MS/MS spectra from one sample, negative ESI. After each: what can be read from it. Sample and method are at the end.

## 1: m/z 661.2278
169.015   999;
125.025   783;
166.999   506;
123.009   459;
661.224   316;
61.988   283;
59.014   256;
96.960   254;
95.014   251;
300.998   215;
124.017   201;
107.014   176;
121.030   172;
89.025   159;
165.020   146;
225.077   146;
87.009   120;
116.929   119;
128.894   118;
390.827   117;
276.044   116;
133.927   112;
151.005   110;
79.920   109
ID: By mass alone: 125.025 C6H5O3-, 95.014 C5H3O2-, 89.025 C3H5O3-, 87.009 C3H3O3-, 59.014 C2H3O2-. Often a marker: 89.025 (lactate); isomers are possible. Energy setting: 27.5.

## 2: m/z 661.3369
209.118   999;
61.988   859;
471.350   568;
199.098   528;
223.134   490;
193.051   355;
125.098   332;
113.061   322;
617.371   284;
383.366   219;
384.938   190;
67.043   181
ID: By mass alone: 125.098 C8H13O-, 113.061 C6H9O2-. Energy setting: 27.5.

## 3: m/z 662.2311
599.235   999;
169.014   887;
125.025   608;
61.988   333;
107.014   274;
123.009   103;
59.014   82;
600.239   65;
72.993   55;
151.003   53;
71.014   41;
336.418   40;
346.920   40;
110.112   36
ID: Formula candidates: C28H40NO17- (score 0.89, explains 86%). Assuming C28H40NO17-: fragment formulas: 169.014 C7H5O5-, 125.025 C6H5O3-, 72.993 C2HO3-, 71.014 C3H3O2-, 59.014 C2H3O2-. Energy setting: 27.5.

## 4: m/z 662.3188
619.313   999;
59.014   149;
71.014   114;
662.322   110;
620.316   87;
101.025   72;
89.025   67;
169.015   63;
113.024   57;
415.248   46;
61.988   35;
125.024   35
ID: Losses from the precursor: HNCO to 619.313. Formula candidates: C34H48NO12- (score 0.75, explains 88%). The first would be C34H49NO12 as [M-H]-. Assuming C34H48NO12-: assigned ions: 619.313 C33H47O11-, 415.248 C25H35O5-, 169.015 C7H5O5-, 113.024 C5H5O3-, 101.025 C4H5O3-, 89.025 C3H5O3-, 71.014 C3H3O2-, 59.014 C2H3O2-. Energy setting: 27.5.

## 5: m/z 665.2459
163.040   999 <C9H7O3->;
119.050   397 <C8H7O->;
71.014   121 <C3H3O2->;
133.015   70 <C4H5O5->;
115.004   61 <C4H3O4->;
169.014   59 <C7H5O5->;
125.024   43 <C6H5O3->;
279.050   40;
300.998   33
ID: C32H41O15-; most likely C32H42O15 as [M-H]-. No structure assigned. Energy setting: 27.5.

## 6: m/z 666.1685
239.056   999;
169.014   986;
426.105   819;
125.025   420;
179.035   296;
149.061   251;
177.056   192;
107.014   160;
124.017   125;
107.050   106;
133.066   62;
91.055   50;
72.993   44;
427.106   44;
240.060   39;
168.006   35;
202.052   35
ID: By mass alone: 125.025 C6H5O3-, 107.050 C7H7O-. Energy setting: 27.5.

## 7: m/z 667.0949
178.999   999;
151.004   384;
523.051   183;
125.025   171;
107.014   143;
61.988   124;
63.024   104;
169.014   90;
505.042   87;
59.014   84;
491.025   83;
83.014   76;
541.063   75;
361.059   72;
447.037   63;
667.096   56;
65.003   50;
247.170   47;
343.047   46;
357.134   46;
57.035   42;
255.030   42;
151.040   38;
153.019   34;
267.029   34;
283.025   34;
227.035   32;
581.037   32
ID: By mass alone: 125.025 C6H5O3-, 83.014 C4H3O2-, 63.024 C5H3-, 59.014 C2H3O2-. Energy setting: 27.5.

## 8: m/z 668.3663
625.360   999 <C33H53O11- loss of HNCO>;
59.014   333 <C2H3O2->;
71.014   186 <C3H3O2->;
89.025   154 <C3H5O3->;
626.363   124;
101.025   122 <C4H5O3->;
85.030   109 <C4H5O2->;
113.025   74 <C5H5O3->;
119.035   50 <C4H7O4->;
607.351   47 <C33H51O10- loss of CH3NO2>;
463.307   44 <C27H43O6->;
263.165   36
ID: Tentative composition C34H54NO12-. Energy setting: 27.5.

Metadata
Source given for the study: Stachyurus yunnanensis
Mass spectrometer: Q Exactive
Title: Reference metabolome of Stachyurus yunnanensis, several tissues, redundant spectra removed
